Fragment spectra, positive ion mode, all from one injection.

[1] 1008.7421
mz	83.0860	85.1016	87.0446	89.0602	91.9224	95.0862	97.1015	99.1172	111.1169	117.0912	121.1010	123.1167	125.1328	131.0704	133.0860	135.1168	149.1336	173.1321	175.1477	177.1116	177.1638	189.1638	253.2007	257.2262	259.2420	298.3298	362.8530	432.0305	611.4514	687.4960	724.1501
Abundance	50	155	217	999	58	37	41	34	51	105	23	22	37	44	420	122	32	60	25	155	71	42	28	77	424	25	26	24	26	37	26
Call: Tentatively CCCCCCCCCCCCCCCCOCCOCCOCCOCCOCCOCCOCCOCCOCCOCCOCCOCCOCCOCCOCCOCCOCCO or a related isomer (C50H102O18, [M+NH4]+). This scan alone may not settle the call. Elutes at 7.6 min.
Peak assignments: 83.0860: C6H11+ | 85.1016: C6H13+ | 87.0446: C4H7O2+ | 89.0602: C4H9O2+ | 97.1015: C7H13+ | 111.1169: C8H15+ | 117.0912: C6H13O2+ | 131.0704: C6H11O3+ | 133.0860: C6H13O3+ | 135.1168: C10H15+ | 173.1321: C13H17+ | 177.1116: C8H17O4+ | 177.1638: C13H21+ | 189.1638: C14H21+ | 257.2262: C19H29+ | 259.2420: C19H31+
Possible structures for C50H102O18 [M+NH4]+ (probability): 0.51 CCCCCCCCCCCCCCCCOCCOCCOCCOCCOCCOCCOCCOCCOCCOCCOCCOCCOCCOCCOCCOCCOCCO | 0.49 not listed

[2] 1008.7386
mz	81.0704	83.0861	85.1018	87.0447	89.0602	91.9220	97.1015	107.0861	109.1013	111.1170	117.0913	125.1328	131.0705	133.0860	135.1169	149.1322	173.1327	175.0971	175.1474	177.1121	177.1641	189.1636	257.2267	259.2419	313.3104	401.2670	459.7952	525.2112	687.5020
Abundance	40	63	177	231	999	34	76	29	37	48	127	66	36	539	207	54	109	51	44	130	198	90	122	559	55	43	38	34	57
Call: Tentatively CCCCCCCCCCCCCCCCOCCOCCOCCOCCOCCOCCOCCOCCOCCOCCOCCOCCOCCOCCOCCOCCOCCO or a related isomer (C50H102O18, [M+NH4]+). This scan alone may not settle the call. Elutes at 7.6 min.
Peak assignments: 81.0704: C6H9+ | 83.0861: C6H11+ | 85.1018: C6H13+ | 87.0447: C4H7O2+ | 89.0602: C4H9O2+ | 97.1015: C7H13+ | 111.1170: C8H15+ | 117.0913: C6H13O2+ | 125.1328: C9H17+ | 133.0860: C6H13O3+ | 135.1169: C10H15+ | 149.1322: C11H17+ | 173.1327: C13H17+ | 175.0971: C8H15O4+ | 175.1474: C13H19+ | 177.1121: C8H17O4+ | 177.1641: C13H21+ | 189.1636: C14H21+ | 257.2267: C19H29+ | 259.2419: C19H31+ | 313.3104: C20H41O2+ | 401.2670: C25H37O4+
Possible structures for C50H102O18 [M+NH4]+ (probability): 0.51 CCCCCCCCCCCCCCCCOCCOCCOCCOCCOCCOCCOCCOCCOCCOCCOCCOCCOCCOCCOCCOCCOCCO | 0.49 not listed

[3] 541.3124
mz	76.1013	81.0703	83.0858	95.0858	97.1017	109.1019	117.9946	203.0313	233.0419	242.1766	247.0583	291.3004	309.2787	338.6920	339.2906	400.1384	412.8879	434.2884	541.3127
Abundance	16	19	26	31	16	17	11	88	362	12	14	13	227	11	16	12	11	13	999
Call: Small ions: 95.0858 C7H11+, 83.0858 C6H11+, 81.0703 C6H9+. Elutes at 7.6 min.

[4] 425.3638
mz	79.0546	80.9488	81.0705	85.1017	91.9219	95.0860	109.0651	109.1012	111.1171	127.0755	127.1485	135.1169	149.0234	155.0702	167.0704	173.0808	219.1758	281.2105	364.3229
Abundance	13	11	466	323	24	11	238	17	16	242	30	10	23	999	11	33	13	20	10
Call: [M+H]+ of C26H48O4, probably DINCH, CC(C)CCCCCCOC(=O)C1CCCCC1C(=O)OCCCCCCC(C)C. Class: Fatty Acyls. Elutes at 7.6 min.
Peak assignments: 81.0705: C6H9+ | 85.1017: C6H13+ | 109.0651: C7H9O+ | 127.0755: C7H11O2+ | 155.0702: C8H11O3+
Possible structures for C26H48O4 [M+H]+ (probability): 0.82 DINCH, CC(C)CCCCCCOC(=O)C1CCCCC1C(=O)OCCCCCCC(C)C | 0.04 dinonyl cyclohexane-1,2-dicarboxylate, CCCCCCCCCOC(=O)C1CCCCC1C(=O)OCCCCCCCCC | 0.14 not listed

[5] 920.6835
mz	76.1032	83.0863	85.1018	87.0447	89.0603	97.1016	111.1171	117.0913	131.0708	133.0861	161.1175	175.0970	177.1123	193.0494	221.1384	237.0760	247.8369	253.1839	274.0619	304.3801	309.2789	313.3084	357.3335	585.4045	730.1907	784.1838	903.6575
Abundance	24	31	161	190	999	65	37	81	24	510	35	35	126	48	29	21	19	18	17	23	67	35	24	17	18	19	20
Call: Tentatively CCCCCCCCCCCCCCCCOCCOCCOCCOCCOCCOCCOCCOCCOCCOCCOCCOCCOCCOCCOCCO or a related isomer (C46H94O16, [M+NH4]+). Class: Organooxygen compounds. Elutes at 7.6 min.
Peak assignments: 85.1018: C6H13+ | 87.0447: C4H7O2+ | 89.0603: C4H9O2+ | 97.1016: C7H13+ | 117.0913: C6H13O2+ | 133.0861: C6H13O3+ | 177.1123: C8H17O4+ | 193.0494: C10H9O4+ | 309.2789: C20H37O2+
Possible structures for C46H94O16 [M+NH4]+ (probability): 0.37 CCCCCCCCCCCCCCCCOCCOCCOCCOCCOCCOCCOCCOCCOCCOCCOCCOCCOCCOCCOCCO | 0.63 not listed

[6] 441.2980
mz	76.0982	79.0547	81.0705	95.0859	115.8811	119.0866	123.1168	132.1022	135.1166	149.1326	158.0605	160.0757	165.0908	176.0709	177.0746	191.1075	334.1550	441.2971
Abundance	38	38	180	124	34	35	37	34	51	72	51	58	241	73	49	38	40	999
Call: Best ion formula, uncertain: C26H42NaO4+. Elutes at 7.7 min.
Peak assignments: 79.0547: C6H7+ | 81.0705: C6H9+ | 95.0859: C7H11+ | 123.1168: C9H15+ | 135.1166: C10H15+ | 149.1326: C11H17+ | 165.0908: C10H13O2+ | 191.1075: C12H15O2+ | 441.2971: C26H42NaO4+ (precursor)
Possible structures for C26H42O4 [M+Na]+ (probability): 0.44 11'-Carboxy-alpha-chromanol, Cc1c(C)c2c(c(C)c1O)CCC(C)(CCCC(C)CCCC(C)CCC(=O)O)O2 | 0.56 not listed

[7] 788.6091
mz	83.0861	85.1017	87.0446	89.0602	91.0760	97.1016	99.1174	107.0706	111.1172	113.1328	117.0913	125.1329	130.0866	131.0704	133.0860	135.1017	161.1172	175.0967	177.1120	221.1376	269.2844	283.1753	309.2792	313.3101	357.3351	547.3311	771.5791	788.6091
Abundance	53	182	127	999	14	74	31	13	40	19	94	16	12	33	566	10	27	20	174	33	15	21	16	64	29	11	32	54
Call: Tentatively CCCCCCCCCCCCCCCCOCCOCCOCCOCCOCCOCCOCCOCCOCCOCCOCCOCCO or a related isomer (C40H82O13, [M+NH4]+). Class: Organooxygen compounds. Elutes at 7.7 min.
Peak assignments: 83.0861: C6H11+ | 85.1017: C6H13+ | 87.0446: C4H7O2+ | 89.0602: C4H9O2+ | 97.1016: C7H13+ | 117.0913: C6H13O2+ | 133.0860: C6H13O3+ | 177.1120: C8H17O4+ | 313.3101: C20H41O2+ | 788.6091: C40H86NO13+ (precursor)
Possible structures for C40H82O13 [M+NH4]+ (probability): 0.38 CCCCCCCCCCCCCCCCOCCOCCOCCOCCOCCOCCOCCOCCOCCOCCOCCOCCO | 0.05 CCCCCCCCC(CCCCCC)COCCOCCOCCOCCOCCOCCOCCOCCOCCOCCOCCOCCO | 0.04 CCCCCCCCCCCCC(CC)COCCOCCOCCOCCOCCOCCOCCOCCOCCOCCOCCOCCO | 0.53 not listed

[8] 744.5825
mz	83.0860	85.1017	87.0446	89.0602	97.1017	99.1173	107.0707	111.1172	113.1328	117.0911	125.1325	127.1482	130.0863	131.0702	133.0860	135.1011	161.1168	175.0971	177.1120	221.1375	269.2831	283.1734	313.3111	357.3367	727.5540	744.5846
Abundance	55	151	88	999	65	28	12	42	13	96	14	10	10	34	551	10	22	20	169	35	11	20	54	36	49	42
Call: Tentatively CCCCCCCCCCCCCCCCOCCOCCOCCOCCOCCOCCOCCOCCOCCOCCOCCO or a related isomer (C38H78O12, [M+NH4]+). Class: Organooxygen compounds. Elutes at 7.7 min.
Peak assignments: 83.0860: C6H11+ | 85.1017: C6H13+ | 87.0446: C4H7O2+ | 89.0602: C4H9O2+ | 97.1017: C7H13+ | 111.1172: C8H15+ | 117.0911: C6H13O2+ | 133.0860: C6H13O3+ | 177.1120: C8H17O4+ | 313.3111: C20H41O2+ | 727.5540: C38H79O12+ (loss of NH3) | 744.5846: C38H82NO12+ (precursor)
Possible structures for C38H78O12 [M+NH4]+ (probability): 0.63 CCCCCCCCCCCCCCCCOCCOCCOCCOCCOCCOCCOCCOCCOCCOCCOCCO | 0.37 not listed

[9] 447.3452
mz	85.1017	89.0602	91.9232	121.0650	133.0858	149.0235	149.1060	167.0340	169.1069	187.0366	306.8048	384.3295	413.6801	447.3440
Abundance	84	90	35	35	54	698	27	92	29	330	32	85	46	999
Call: Ion formula C26H48NaO4+; adduct and structure open. This ion alone may not settle the call. Elutes at 7.7 min.

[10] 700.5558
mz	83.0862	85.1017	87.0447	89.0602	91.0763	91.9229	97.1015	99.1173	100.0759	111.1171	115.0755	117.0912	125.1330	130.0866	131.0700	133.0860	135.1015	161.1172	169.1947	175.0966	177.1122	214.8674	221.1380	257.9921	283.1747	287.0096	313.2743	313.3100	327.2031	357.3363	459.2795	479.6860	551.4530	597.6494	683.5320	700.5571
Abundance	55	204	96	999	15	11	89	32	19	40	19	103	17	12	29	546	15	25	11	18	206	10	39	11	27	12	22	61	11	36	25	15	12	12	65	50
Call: Tentatively CCCCCCCCCCCCCCCCOCCOCCOCCOCCOCCOCCOCCOCCOCCOCCO or a related isomer (C36H74O11, [M+NH4]+). Class: Organooxygen compounds. Elutes at 7.7 min.
Peak assignments: 83.0862: C6H11+ | 85.1017: C6H13+ | 87.0447: C4H7O2+ | 89.0602: C4H9O2+ | 97.1015: C7H13+ | 117.0912: C6H13O2+ | 133.0860: C6H13O3+ | 177.1122: C8H17O4+ | 313.3100: C20H41O2+ | 683.5320: C36H75O11+ (loss of NH3) | 700.5571: C36H78NO11+ (precursor)
Possible structures for C36H74O11 [M+NH4]+ (probability): 0.50 CCCCCCCCCCCCCCCCOCCOCCOCCOCCOCCOCCOCCOCCOCCOCCO | 0.50 not listed

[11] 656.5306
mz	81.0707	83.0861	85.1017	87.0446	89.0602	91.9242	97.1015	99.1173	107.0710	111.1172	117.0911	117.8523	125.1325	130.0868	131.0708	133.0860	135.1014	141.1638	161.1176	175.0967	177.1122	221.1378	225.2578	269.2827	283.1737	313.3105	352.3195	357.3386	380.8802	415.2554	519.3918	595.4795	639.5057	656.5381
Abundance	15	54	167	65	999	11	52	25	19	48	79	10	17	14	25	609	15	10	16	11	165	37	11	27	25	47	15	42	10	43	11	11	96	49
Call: Tentatively CCCCCCCCCCCCCCCCOCCOCCOCCOCCOCCOCCOCCOCCOCCO or a related isomer (C34H70O10, [M+NH4]+). Class: Organooxygen compounds. Elutes at 7.7 min.
Peak assignments: 83.0861: C6H11+ | 85.1017: C6H13+ | 87.0446: C4H7O2+ | 97.1015: C7H13+ | 111.1172: C8H15+ | 117.0911: C6H13O2+ | 313.3105: C20H41O2+ | 415.2554: C18H39O10+ | 639.5057: C34H71O10+ (loss of NH3) | 656.5381: C34H74NO10+ (precursor)
Possible structures for C34H70O10 [M+NH4]+ (probability): 0.67 CCCCCCCCCCCCCCCCOCCOCCOCCOCCOCCOCCOCCOCCOCCO | 0.33 not listed

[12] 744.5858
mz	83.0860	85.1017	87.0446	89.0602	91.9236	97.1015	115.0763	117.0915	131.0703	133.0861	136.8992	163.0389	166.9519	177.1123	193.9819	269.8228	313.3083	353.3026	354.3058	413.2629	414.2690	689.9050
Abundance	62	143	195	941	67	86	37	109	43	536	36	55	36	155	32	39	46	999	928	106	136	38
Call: Best ion formula, uncertain: C38H82NO12+. Class: Organooxygen compounds. This scan alone may not settle the call. Elutes at 7.8 min.
Peak assignments: 83.0860: C6H11+ | 85.1017: C6H13+ | 87.0446: C4H7O2+ | 89.0602: C4H9O2+ | 97.1015: C7H13+ | 117.0915: C6H13O2+ | 131.0703: C6H11O3+ | 133.0861: C6H13O3+ | 163.0389: C9H7O3+ | 177.1123: C8H17O4+ | 414.2690: C18H40NO9+

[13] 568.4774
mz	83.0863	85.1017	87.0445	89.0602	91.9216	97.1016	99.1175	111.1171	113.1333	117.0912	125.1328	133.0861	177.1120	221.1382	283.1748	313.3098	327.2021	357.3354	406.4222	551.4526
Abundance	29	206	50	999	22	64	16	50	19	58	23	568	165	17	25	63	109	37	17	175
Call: Tentatively CCCCCCCCCCCCCCCCOCCOCCOCCOCCOCCOCCOCCO or a related isomer (C30H62O8, [M+NH4]+). Class: Organooxygen compounds. Elutes at 7.8 min.
Peak assignments: 85.1017: C6H13+ | 87.0445: C4H7O2+ | 97.1016: C7H13+ | 111.1171: C8H15+ | 117.0912: C6H13O2+ | 327.2021: C14H31O8+ | 551.4526: C30H63O8+ (loss of NH3)
Possible structures for C30H62O8 [M+NH4]+ (probability): 0.70 CCCCCCCCCCCCCCCCOCCOCCOCCOCCOCCOCCOCCO | 0.30 not listed

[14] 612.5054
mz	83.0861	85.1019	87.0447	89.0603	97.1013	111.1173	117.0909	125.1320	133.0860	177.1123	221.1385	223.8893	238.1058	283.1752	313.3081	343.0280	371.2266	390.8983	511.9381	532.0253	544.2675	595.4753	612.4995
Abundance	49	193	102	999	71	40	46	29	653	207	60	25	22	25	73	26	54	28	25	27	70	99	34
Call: Tentatively CCCCCCCCCCCCCCCCOCCOCCOCCOCCOCCOCCOCCOCCO or a related isomer (C32H66O9, [M+NH4]+). Class: Organooxygen compounds. Elutes at 7.8 min.
Peak assignments: 83.0861: C6H11+ | 85.1019: C6H13+ | 87.0447: C4H7O2+ | 97.1013: C7H13+ | 111.1173: C8H15+ | 117.0909: C6H13O2+ | 371.2266: C16H35O9+ | 595.4753: C32H67O9+ (loss of NH3) | 612.4995: C32H70NO9+ (precursor)
Possible structures for C32H66O9 [M+NH4]+ (probability): 0.54 CCCCCCCCCCCCCCCCOCCOCCOCCOCCOCCOCCOCCOCCO | 0.46 not listed

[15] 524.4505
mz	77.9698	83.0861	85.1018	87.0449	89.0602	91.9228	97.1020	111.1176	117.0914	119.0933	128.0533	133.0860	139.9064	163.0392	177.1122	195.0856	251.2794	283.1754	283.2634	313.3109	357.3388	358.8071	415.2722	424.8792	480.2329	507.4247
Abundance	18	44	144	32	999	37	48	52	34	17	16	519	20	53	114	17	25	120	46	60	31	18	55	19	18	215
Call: Tentatively CCCCCCCCCCCCCCCCOCCOCCOCCOCCOCCOCCO or a related isomer (C28H58O7, [M+NH4]+). Class: Organooxygen compounds. Elutes at 7.8 min.
Peak assignments: 83.0861: C6H11+ | 85.1018: C6H13+ | 97.1020: C7H13+ | 111.1176: C8H15+ | 283.1754: C12H27O7+ | 283.2634: C18H35O2+ | 507.4247: C28H59O7+ (loss of NH3)
Possible structures for C28H58O7 [M+NH4]+ (probability): 0.56 CCCCCCCCCCCCCCCCOCCOCCOCCOCCOCCOCCO | 0.44 not listed

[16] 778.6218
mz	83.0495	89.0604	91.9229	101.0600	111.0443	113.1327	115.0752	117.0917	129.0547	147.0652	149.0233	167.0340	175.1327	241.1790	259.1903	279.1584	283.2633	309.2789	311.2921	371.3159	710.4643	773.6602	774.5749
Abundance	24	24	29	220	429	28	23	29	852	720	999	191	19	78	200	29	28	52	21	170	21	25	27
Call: Small ions: 129.0547 C6H9O3+, 111.0443 C6H7O2+, 101.0600 C5H9O2+. Elutes at 7.9 min.

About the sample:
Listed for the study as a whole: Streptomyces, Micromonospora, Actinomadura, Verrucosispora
Acquired on: Q Exactive
Time: 7 days
Material: bacterial culture crude extract
Medium: medium A1
Method: Q Exactive, C18, positive mode
Extract: ethyl acetate
Strain: PTE-027
Data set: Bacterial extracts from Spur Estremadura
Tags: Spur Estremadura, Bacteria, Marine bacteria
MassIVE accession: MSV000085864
